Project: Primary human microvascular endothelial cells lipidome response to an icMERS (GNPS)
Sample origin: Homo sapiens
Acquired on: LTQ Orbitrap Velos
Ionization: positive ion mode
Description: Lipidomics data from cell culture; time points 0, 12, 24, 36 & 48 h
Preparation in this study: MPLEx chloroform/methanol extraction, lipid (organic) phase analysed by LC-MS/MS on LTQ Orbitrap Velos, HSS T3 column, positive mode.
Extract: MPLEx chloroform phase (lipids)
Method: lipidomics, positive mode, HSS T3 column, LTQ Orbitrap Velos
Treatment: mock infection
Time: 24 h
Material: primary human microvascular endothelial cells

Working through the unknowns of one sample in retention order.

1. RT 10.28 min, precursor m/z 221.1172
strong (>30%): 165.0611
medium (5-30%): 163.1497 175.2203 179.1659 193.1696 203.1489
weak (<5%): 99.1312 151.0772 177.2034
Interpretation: Composition C13H17O3+; not identified further. A better scan would help confirm this. Some main peaks are unassigned, so the spectrum may be mixed.

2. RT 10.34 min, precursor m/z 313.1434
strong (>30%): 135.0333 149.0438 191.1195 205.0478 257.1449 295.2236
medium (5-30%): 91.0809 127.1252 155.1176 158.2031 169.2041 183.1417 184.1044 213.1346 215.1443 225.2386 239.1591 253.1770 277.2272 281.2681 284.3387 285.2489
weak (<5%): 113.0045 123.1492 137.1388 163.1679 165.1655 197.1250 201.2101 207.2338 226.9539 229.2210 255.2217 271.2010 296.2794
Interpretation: Composition C19H21O4+; not identified further. A better scan would help confirm this. Some main peaks are unassigned, so the spectrum may be mixed.

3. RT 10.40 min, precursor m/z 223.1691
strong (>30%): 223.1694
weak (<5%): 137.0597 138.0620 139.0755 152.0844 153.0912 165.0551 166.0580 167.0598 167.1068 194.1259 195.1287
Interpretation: Likely formula C14H22O2 ([M+H]+, ion C14H23O2+).

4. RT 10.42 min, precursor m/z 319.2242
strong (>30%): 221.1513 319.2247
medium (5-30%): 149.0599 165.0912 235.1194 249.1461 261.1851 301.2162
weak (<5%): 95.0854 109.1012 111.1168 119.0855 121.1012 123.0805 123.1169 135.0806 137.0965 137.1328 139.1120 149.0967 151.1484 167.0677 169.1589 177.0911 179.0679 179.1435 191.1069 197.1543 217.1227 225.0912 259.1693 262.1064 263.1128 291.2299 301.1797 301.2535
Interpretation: Ion formula probably C18H32NaO3+. Another ion of the same compound would help confirm this. (p = 0.80).
Peaks:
m/z 319.2247 C18H32NaO3+ (precursor)
m/z 291.2299 C17H32NaO2+
m/z 249.1461 C13H22NaO3+
m/z 221.1513 C12H22NaO2+
m/z 197.1543 C12H21O2+
m/z 179.1435 C12H19O+
m/z 179.0679 C8H12NaO3+
m/z 167.0677 C7H12NaO3+
m/z 165.0912 C10H13O2+
m/z 151.1484 C11H19+
m/z 149.0967 C10H13O+
m/z 139.1120 C9H15O+
m/z 137.1328 C10H17+
m/z 137.0965 C9H13O+
m/z 135.0806 C9H11O+
m/z 123.1169 C9H15+
m/z 121.1012 C9H13+
m/z 119.0855 C9H11+
m/z 111.1168 C8H15+
m/z 109.1012 C8H13+
m/z 95.0854 C7H11+

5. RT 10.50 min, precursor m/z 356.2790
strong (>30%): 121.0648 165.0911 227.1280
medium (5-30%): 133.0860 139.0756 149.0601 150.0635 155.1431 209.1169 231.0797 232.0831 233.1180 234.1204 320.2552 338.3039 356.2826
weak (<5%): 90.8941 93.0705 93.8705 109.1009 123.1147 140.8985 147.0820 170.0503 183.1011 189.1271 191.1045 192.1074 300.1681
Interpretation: Likely formula C20H34O4 ([M+NH4]+, ion C20H38NO4+). (p = 0.83).
Peaks:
m/z 356.2826 C20H38NO4+ (precursor)
m/z 227.1280 C12H19O4+
m/z 165.0911 C10H13O2+
m/z 155.1431 C10H19O+
m/z 149.0601 C9H9O2+
m/z 139.0756 C8H11O2+
m/z 121.0648 C8H9O+
m/z 109.1009 C8H13+
Ranked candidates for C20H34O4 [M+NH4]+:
32% CC(C)(C)CC(C)(C)c1ccc(OCCOCCOCCO)cc1
5% 2-[2-(2-octoxyethoxy)ethoxy]ethoxybenzene, CCCCCCCCOCCOCCOCCOc1ccccc1
63% not listed

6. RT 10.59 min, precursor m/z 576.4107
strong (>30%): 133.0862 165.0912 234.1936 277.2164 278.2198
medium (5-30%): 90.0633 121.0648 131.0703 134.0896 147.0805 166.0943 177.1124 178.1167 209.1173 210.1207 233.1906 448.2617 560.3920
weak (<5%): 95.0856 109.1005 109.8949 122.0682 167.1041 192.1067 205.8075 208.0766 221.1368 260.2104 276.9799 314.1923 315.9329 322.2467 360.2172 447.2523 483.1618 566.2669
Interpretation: [M+NH4]+ of C30H54O9; a weak lead is Anapoe-X-114, CC(C)(C)CC(C)(C)c1ccc(OCCOCCOCCOCCOCCOCCOCCOCCO)cc1 or something close to it. (p = 0.52).
Peaks:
m/z 277.2164 C18H29O2+
m/z 233.1906 C16H25O+
m/z 209.1173 C12H17O3+
m/z 177.1124 C8H17O4+
m/z 165.0912 C10H13O2+
m/z 147.0805 C10H11O+
m/z 133.0862 C6H13O3+
m/z 131.0703 C6H11O3+
m/z 121.0648 C8H9O+
m/z 109.1005 C8H13+
m/z 95.0856 C7H11+
Ranked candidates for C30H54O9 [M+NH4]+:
47% Anapoe-X-114, CC(C)(C)CC(C)(C)c1ccc(OCCOCCOCCOCCOCCOCCOCCOCCO)cc1
8% CCCCCCCCc1ccc(OCCOCCOCCOCCOCCOCCOCCOCCO)cc1
45% not listed

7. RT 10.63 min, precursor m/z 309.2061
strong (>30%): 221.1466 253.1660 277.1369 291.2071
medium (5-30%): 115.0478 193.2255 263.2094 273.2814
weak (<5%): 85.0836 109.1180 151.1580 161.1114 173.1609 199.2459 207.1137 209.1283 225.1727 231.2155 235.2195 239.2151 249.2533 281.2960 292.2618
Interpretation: Composition C18H29O4+; not identified further. A better scan would help confirm this. Some main peaks are unassigned, so the spectrum may be mixed.

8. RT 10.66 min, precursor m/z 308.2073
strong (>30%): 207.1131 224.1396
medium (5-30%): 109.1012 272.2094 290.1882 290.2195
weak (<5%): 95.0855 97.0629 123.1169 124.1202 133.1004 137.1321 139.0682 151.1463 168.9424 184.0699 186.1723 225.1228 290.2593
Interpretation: Unassigned.

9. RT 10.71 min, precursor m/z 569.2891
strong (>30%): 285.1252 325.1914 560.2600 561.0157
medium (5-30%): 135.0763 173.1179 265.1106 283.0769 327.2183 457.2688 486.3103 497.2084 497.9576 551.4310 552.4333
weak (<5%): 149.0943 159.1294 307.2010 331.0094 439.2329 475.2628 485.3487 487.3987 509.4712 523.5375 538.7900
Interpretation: Ion formula probably C36H41O6+. A better scan would help confirm this. Some main peaks are unassigned, so the spectrum may be mixed.

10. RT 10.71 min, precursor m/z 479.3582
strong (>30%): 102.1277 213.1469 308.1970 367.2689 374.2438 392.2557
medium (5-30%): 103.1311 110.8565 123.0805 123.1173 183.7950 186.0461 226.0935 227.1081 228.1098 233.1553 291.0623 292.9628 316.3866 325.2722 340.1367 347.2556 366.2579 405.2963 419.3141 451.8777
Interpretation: Ion formula probably C26H47N4O4+. (p = 0.51).
Peaks:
m/z 419.3141 C24H41N3O3+•
m/z 392.2557 C21H34N3O4+
m/z 308.1970 C16H26N3O3+
m/z 228.1098 C10H16N2O4+•
m/z 123.1173 C9H15+
m/z 123.0805 C8H11O+
m/z 102.1277 C6H16N+

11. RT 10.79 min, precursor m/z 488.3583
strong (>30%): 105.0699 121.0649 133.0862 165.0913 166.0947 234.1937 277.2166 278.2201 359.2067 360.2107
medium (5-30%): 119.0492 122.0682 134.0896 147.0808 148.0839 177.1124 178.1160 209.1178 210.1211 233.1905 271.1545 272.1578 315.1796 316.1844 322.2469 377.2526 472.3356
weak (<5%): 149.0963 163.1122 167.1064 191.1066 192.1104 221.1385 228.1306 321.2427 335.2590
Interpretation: Tentatively CC(C)(C)CC(C)(C)c1ccc(OCCOCCOCCOCCOCCOCCO)cc1 (C26H46O7, [M+NH4]+).

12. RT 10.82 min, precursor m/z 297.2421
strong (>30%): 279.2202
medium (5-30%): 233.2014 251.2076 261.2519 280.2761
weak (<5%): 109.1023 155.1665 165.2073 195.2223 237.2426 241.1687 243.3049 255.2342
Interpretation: Composition C18H33O3+; not identified further. A better scan would help confirm this. Some main peaks are unassigned, so the spectrum may be mixed.

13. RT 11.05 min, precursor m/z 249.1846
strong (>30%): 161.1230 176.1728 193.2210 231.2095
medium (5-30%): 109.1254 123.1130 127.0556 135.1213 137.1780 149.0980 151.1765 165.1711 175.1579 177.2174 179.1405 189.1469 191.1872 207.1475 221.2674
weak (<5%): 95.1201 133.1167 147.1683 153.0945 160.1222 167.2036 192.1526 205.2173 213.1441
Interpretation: Composition C16H25O2+; not identified further. A better scan would help confirm this. Some main peaks are unassigned, so the spectrum may be mixed.

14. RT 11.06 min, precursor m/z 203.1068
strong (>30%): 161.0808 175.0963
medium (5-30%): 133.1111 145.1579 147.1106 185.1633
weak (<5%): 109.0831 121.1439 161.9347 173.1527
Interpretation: Composition C13H15O2+; not identified further. A better scan would help confirm this. Some main peaks are unassigned, so the spectrum may be mixed.

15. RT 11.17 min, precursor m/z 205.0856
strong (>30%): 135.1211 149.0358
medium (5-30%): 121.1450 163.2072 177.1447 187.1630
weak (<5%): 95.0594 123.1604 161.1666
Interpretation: Ion formula probably C12H13O3+. A better scan would help confirm this. Some main peaks are unassigned, so the spectrum may be mixed.

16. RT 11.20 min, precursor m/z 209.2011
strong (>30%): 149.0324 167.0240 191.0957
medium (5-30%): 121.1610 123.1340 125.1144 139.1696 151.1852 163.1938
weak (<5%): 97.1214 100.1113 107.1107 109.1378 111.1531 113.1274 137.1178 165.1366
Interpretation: Ion formula probably C13H25N2+. A better scan would help confirm this. Some main peaks are unassigned, so the spectrum may be mixed.
